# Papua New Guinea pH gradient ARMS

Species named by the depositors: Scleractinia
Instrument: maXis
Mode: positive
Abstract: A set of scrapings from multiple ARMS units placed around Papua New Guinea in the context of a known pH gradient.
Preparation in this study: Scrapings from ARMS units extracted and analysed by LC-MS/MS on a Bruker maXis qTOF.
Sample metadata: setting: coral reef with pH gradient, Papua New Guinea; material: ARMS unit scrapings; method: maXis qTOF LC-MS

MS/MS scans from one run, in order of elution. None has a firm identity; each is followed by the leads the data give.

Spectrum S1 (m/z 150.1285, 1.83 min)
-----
94.0656:18% C6H8N+ (loss of C4H8)
104.0071:15%
104.0457:15%
116.9310:12%
120.0780:29%
124.0166:16%
134.0981:45%
135.1029:100%
136.1111:23% C9H14N+ (loss of CH2)
150.1258:13% C10H16N+ precursor
-----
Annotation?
Best ion formula, uncertain: C10H16N+. This scan alone may not settle the call.

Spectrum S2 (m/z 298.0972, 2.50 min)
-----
95.0100:11%
119.0323:8%
136.0612:100% C5H6N5+
137.0657:11%
140.9128:11%
163.0231:6%
166.9342:6%
168.8631:10%
168.9304:8%
170.9280:12%
186.9236:9%
188.9234:8%
190.9393:10%
200.8607:8%
202.8967:8%
202.9619:10%
221.9255:8%
228.8692:7%
239.1775:11%
242.9100:9%
272.9093:11%
-----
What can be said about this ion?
C11H16N5O3S+; most likely C11H15N5O3S as [M+H]+. No structure assigned. This scan alone may not settle the call.
Ranked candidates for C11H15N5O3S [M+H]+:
- CSC1C(O)C(CO)OC1n1cnc2c(N)ncnc21: 0.09
- 5'-methylthioadenosine, CSCC1OC(n2cnc3c(N)ncnc32)C(O)C1O: 0.05
- CSC1C(CO)OC(n2cnc3c(N)ncnc32)C1O: 0.03
- none of these: 0.83

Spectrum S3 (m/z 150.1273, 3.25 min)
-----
91.0500:13%
94.0617:9%
95.0720:8%
96.9892:9%
104.0416:9%
106.0645:9% C7H8N+ (loss of C3H8)
106.0795:11%
110.0058:10%
117.0516:9%
118.0615:7%
120.0805:24% C8H10N+ (loss of C2H6)
120.1008:11%
121.0821:8%
133.0842:9%
134.0961:67% C9H12N+ (loss of CH4)
134.1378:4%
135.0545:10%
135.1028:100%
136.1051:15%
136.8971:6%
150.1274:20% C10H16N+ precursor
-----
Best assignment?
Best ion formula, uncertain: C10H16N+. This scan alone may not settle the call.

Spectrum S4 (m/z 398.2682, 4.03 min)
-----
120.0769:10%
121.0897:12%
140.1392:9%
144.0608:10%
148.1188:14%
149.1184:10% C7H17O3+
150.1264:10% C10H16N+
159.0809:12% C11H11O+
173.0870:13%
176.1429:12% C12H18N+
177.1477:9% C9H21O3+
188.1422:10% C13H18N+
188.9183:9%
198.0028:12%
222.8995:11%
223.0302:13%
228.1537:11%
249.1569:12%
253.1562:12% C18H21O+
258.9202:11%
260.1986:84% C17H26NO+
261.2030:10%
262.0133:11%
267.0954:9%
288.1959:11% C18H26NO2+
291.9550:9%
296.8757:10%
322.8685:11%
334.0241:9%
362.2469:46% C25H32NO+ (loss of 2 H2O)
363.2507:14%
380.1915:9%
380.2604:94% C25H34NO2+ (loss of H2O)
381.2562:23%
396.2129:10%
398.2666:100% C25H36NO3+ precursor
-----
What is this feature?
Best ion formula, uncertain: C25H36NO3+.

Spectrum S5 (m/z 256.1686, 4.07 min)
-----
91.1280:5%
91.9391:6%
101.9512:5%
109.1018:4% C8H13+
127.0314:5%
151.0076:4%
151.0516:4%
152.0600:41%
153.0645:9%
157.0140:5%
158.9226:4%
165.0696:61%
166.0355:5%
166.0758:13%
167.0844:100% C13H11+ (loss of C4H11NO)
168.0884:11%
169.0908:5%
179.0654:4%
183.0691:5%
197.0431:6%
213.9200:4%
215.8952:5%
-----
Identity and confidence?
Best ion formula, uncertain: C17H22NO+. This scan alone may not settle the call.

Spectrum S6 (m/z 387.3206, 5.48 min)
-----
97.1050:9%
107.0515:18%
113.0705:34% C5H9N2O+
115.0853:100% C5H11N2O+
116.0688:35% C5H10NO2+
116.0924:21%
117.0690:12% C9H9+
124.0745:22% C7H10NO+
125.0942:9% C8H13O+
133.0936:18%
135.0778:17% C4H11N2O3+
139.1466:18% C10H19+
141.0642:7% C6H9N2O2+
158.0908:9%
159.0783:14% C11H11O+
168.8608:12%
181.0338:18%
189.0358:14%
195.8772:12%
212.0323:6%
212.0903:17%
228.9207:15%
236.2386:13% C16H30N+
250.0938:11%
253.1117:12%
256.9511:13%
260.1159:8%
298.9160:11%
299.0811:13%
305.2946:18% C20H37N2+ (loss of CH6O4)
306.2725:14%
340.8162:5%
352.3012:16%
370.2951:13% C21H40NO4+ (loss of NH3)
371.2263:15%
-----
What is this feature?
Best ion formula, uncertain: C21H43N2O4+. This scan alone may not settle the call.
Ranked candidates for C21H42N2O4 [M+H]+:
- CCCCCCCCCCCCCC(O)CC(=O)NCCCC(N)C(=O)O (in silico): 0.08
- none of these: 0.92

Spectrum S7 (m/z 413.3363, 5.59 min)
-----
112.0754:14% C6H10NO+
112.0991:11%
114.0652:12%
115.0843:100% C5H11N2O+
116.0694:77% C5H10NO2+
116.0913:9%
117.0863:11%
118.0660:13% C8H8N+
121.1020:13% C9H13+
128.0655:9%
131.0808:12% C5H11N2O2+
133.0953:43% C5H13N2O2+
134.1058:13%
138.0244:11%
139.0903:11%
149.0114:10%
158.0783:12%
161.1317:12% C12H17+
173.0948:10% C12H13O+
194.9925:13%
222.0563:11%
230.9245:11%
248.8647:11%
273.1020:12%
304.9018:13%
306.3074:11%
316.3007:9% C22H38N+ (loss of CH7NO4)
331.2906:10% C18H39N2O3+ (loss of C5H6O)
335.1597:10%
336.3193:11%
340.3498:13%
360.2990:11%
378.3055:18%
379.2877:11%
380.2947:12%
397.3104:11%
-----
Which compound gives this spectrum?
Best ion formula, uncertain: C23H45N2O4+.
Ranked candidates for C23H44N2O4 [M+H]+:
- 2,5-bis(nonanoylamino)pentanoic acid, CCCCCCCCC(=O)NCCCC(NC(=O)CCCCCCCC)C(=O)O: 0.08
- CCCCCCCC(=O)CCCCCCCCCC(=O)NC(CCCN)C(=O)O (in silico): 0.03
- none of these: 0.89

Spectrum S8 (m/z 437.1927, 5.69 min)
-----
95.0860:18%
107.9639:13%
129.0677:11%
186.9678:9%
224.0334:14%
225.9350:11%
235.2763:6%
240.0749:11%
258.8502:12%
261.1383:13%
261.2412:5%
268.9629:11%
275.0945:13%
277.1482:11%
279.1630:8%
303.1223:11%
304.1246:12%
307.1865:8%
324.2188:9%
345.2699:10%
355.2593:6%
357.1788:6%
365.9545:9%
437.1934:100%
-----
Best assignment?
Best ion formula, uncertain: C24H30NaO6+. Another ion of the same compound would help confirm this.
